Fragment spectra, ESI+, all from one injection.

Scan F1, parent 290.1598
101.0591; 292 = C5H9O2+ | 109.0530; 223 | 169.0863; 999 = C9H13O3+
Annotation?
Composition C13H24NO6+; not identified further. This scan alone may not settle the call. (p = 0.96) The spectrum may be mixed. Eluted at 17.5 min. Collision energy 30.

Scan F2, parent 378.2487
88.1116; 706 = C5H14N+ | 92.8906; 632 | 97.0650; 999 = C6H9O+ | 99.0445; 545 = C5H7O2+
Identity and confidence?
Ion formula probably C18H36NO7+. (p = 0.54) The spectrum may be mixed. Eluted at 17.5 min. Collision energy 30.

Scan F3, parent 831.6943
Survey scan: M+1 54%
104.1068; 16 | 124.9995; 19 | 184.0732; 999 = C5H15NO4P+ | 185.0768; 26
What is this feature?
Ion C47H96N2O7P+, likely [M+H]+ of C47H95N2O7P; structure open. (p = 0.85). Eluted at 17.5 min. Collision energy 30.

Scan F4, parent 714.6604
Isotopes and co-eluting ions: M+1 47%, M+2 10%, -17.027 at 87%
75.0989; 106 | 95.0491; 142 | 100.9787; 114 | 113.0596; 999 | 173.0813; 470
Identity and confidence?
Small ions: 113.0596 C6H9O2+, 95.0491 C6H7O+. Eluted at 17.5 min. Collision energy 30.

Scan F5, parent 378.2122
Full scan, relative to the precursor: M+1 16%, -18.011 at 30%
74.0962; 931 = C4H12N+ | 97.0646; 999 = C6H9O+ | 97.0830; 533 | 99.0446; 675 = C5H7O2+ | 116.0704; 500 = C5H10NO2+ | 285.7014; 585
What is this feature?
Ion formula probably C17H32NO8+. This scan alone may not settle the call. (p = 0.83). Eluted at 17.5 min. Collision energy 30.

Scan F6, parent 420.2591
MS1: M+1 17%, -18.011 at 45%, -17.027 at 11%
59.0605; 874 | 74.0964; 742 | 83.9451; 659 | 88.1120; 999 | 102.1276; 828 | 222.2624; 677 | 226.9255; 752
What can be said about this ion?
Ion formula probably C20H38NO8+. Much of the strong signal is not assigned to this ion. Eluted at 17.5 min. Collision energy 30.

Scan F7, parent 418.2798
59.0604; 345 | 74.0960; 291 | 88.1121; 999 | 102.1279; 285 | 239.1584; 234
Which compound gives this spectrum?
Small ions: 102.1279 C6H16N+, 88.1121 C5H14N+, 74.0960 C4H12N+, 59.0604 C2H7N2+. The spectrum may be mixed. Eluted at 17.5 min. Collision energy 30.

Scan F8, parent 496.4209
88.1119; 393 | 89.0592; 999 | 120.0617; 257 | 123.0415; 206 | 133.0858; 943 | 283.1747; 495 = C12H27O7+ | 307.3546; 258
Best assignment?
Ion formula probably C26H58NO7+. (p = 0.68) The spectrum may be mixed. Eluted at 17.5 min. Collision energy 30.

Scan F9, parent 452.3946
89.0595; 999 | 133.0860; 550 | 239.1490; 589 = C10H23O6+ | 352.8886; 469
Identity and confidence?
Ion formula probably C24H54NO6+. (p = 0.62) The spectrum may be mixed. Eluted at 17.5 min. Collision energy 30.
Ranked candidates for C24H50O6 [M+NH4]+: CCCCCCCCCCCCCCOCCOCCOCCOCCOCCO (0.18); none of these (0.82)

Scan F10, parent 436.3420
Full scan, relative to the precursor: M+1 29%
57.0698; 62 = C4H9+ | 71.0855; 115 = C5H11+ | 88.1132; 43 | 120.0518; 40 | 137.9225; 46 | 149.0232; 999 = C8H5O3+ | 167.0337; 218 = C8H7O4+
What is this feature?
Ion C26H46NO4+, likely [M+NH4]+ of C26H42O4; structure open. Likely class: Benzene and substituted derivatives. (p = 0.93). Eluted at 17.6 min. Collision energy 30.
Ranked candidates for C26H42O4 [M+NH4]+: Dinonyl phthalate, CCCCCCCCCOC(=O)c1ccccc1C(=O)OCCCCCCCCC (0.11); Octyl decyl phthalate, CCCCCCCCCCOC(=O)c1ccccc1C(=O)OCCCCCCCC (0.05); 1-O-heptyl 2-O-undecyl benzene-1,2-dicarboxylate, CCCCCCCCCCCOC(=O)c1ccccc1C(=O)OCCCCCCC (0.04); bis(2-ethylheptyl) benzene-1,2-dicarboxylate, CCCCCC(CC)COC(=O)c1ccccc1C(=O)OCC(CC)CCCCC (0.03); none of these (0.77)

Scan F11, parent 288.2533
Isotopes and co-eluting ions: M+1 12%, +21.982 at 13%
54.0517; 97 | 59.9670; 90 | 88.0757; 439 = C4H10NO+ | 88.1126; 107 = C5H14N+ | 106.0860; 999 = C4H12NO2+ | 164.8789; 95 | 288.2549; 115 = C16H34NO3+ (precursor)
Identity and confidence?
[M+H]+ of C16H33NO3; a weak lead is Lauryl diethanolamide, CCCCCCCCCCCC(=O)N(CCO)CCO or something close to it. Likely class: Fatty Acyls. (p = 0.56). Eluted at 17.6 min. Collision energy 30.
Ranked candidates for C16H33NO3 [M+H]+: Lauryl diethanolamide, CCCCCCCCCCCC(=O)N(CCO)CCO (0.56); none of these (0.44)

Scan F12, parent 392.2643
57.0699; 89 = C4H9+ | 71.0855; 120 = C5H11+ | 80.9278; 26 | 88.1118; 147 = C5H14N+ | 97.0647; 61 = C6H9O+ | 128.0442; 28 | 149.0230; 999 = C8H5O3+ | 150.0263; 366 | 167.0344; 123 = C8H7O4+ | 168.0378; 42 | 274.7336; 28 | 292.2199; 27 | 308.6762; 31
Annotation?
Ion formula probably C19H38NO7+. Another ion of the same compound would help confirm this. (p = 0.67) The spectrum may be mixed. Eluted at 17.6 min. Collision energy 30.

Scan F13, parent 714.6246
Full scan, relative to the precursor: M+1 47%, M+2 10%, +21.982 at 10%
88.1120; 547 | 113.0597; 999 = C6H9O2+ | 167.9213; 514 | 510.8329; 468
Annotation?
Ion formula probably C42H84NO7+. This scan alone may not settle the call. (p = 0.73). Eluted at 17.6 min. Collision energy 30.

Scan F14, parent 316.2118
81.0326; 935 = C5H5O+ | 88.1123; 999 = C5H14N+ | 102.0909; 841 = C5H12NO+ | 171.9225; 843
Identity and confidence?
Ion formula probably C16H30NO5+. (p = 0.89) The spectrum may be mixed. Eluted at 17.6 min. Collision energy 30.

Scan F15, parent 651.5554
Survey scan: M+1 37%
76.9425; 112 | 81.0702; 120 = C6H9+ | 83.0855; 166 = C6H11+ | 88.1122; 237 | 95.0856; 297 = C7H11+ | 97.1008; 214 = C7H13+ | 109.1013; 241 = C8H13+ | 111.0442; 294 = C6H7O2+ | 111.1162; 108 = C8H15+ | 115.0743; 109 = C6H11O2+ | 123.1167; 169 = C9H15+ | 149.1342; 128 | 327.2897; 169 | 339.2890; 832 = C21H39O3+ | 353.3049; 999 = C22H41O3+ | 365.3057; 138 | 381.9223; 111 | 617.5507; 645
Annotation?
Composition C40H75O6+; not identified further. This scan alone may not settle the call. (p = 0.94). Eluted at 17.6 min. Collision energy 30.

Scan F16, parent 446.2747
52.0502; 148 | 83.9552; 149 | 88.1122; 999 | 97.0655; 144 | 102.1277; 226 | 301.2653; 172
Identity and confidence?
Formula candidates: C22H40NO8+ (49% of fragment height). Small ions: 102.1277 C6H16N+, 88.1122 C5H14N+. The spectrum may be mixed. Eluted at 17.6 min. Collision energy 30.

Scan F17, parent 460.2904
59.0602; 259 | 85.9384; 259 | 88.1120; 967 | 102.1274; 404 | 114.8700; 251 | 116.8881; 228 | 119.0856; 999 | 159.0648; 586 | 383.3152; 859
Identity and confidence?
Small ions: 159.0648 C7H11O4+, 119.0856 C9H11+, 102.1274 C6H16N+, 88.1120 C5H14N+, 59.0602 C2H7N2+. The spectrum may be mixed. Eluted at 17.6 min. Collision energy 30.

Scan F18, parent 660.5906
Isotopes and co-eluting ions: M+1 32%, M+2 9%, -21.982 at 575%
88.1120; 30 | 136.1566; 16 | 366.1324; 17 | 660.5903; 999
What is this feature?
Composition C40H79NNaO4+; not identified further. Another ion of the same compound would help confirm this. Eluted at 17.6 min. Collision energy 30.

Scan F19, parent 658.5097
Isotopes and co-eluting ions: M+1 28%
88.1118; 295 | 89.0591; 928 = C4H9O2+ | 107.9619; 185 | 133.0853; 999 = C6H13O3+ | 237.1545; 174
Identity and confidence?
Ion formula probably C33H72NO11+. (p = 0.72). Eluted at 17.6 min. Collision energy 30.

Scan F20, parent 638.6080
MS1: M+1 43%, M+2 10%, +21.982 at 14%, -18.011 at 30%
81.0697; 24 | 83.0855; 24 | 88.1120; 16 | 95.0854; 31 | 97.1011; 20 | 109.1009; 20 | 121.1009; 24 | 135.1169; 20 | 224.2371; 23 | 233.2271; 17 | 236.2369; 84 = C16H30N+ | 238.2527; 241 = C16H32N+ | 250.2527; 999 = C17H32N+ | 251.2580; 37 | 268.2631; 132 = C17H34NO+ | 325.2741; 42 | 353.3056; 47 | 370.3677; 23 | 590.5853; 54 = C39H76NO2+ | 602.5871; 114 = C40H76NO2+ | 603.5312; 71 | 620.5952; 42 = C40H78NO3+
Annotation?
Likely the lipid Cer 40:1;O3 (C40H79NO4, [M+H]+). (p = 0.87). Eluted at 17.6 min. Collision energy 30.

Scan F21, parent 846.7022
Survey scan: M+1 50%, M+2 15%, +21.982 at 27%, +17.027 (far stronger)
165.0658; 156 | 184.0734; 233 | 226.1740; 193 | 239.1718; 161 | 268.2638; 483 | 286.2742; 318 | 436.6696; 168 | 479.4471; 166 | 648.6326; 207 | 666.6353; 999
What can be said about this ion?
Composition C48H96NO10+; not identified further. Eluted at 17.6 min. Collision energy 30.

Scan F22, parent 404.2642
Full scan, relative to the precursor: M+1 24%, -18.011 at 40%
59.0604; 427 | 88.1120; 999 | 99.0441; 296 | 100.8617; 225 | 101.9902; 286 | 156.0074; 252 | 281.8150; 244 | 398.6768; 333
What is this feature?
Small ions: 99.0441 C5H7O2+, 88.1120 C5H14N+, 59.0604 C2H7N2+. Eluted at 17.6 min. Collision energy 30.

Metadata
MS platform: Thermo Orbitrap ID-X Tribrid
Method: positive mode lipidomics, C18
Run type: pooled QC
Sample: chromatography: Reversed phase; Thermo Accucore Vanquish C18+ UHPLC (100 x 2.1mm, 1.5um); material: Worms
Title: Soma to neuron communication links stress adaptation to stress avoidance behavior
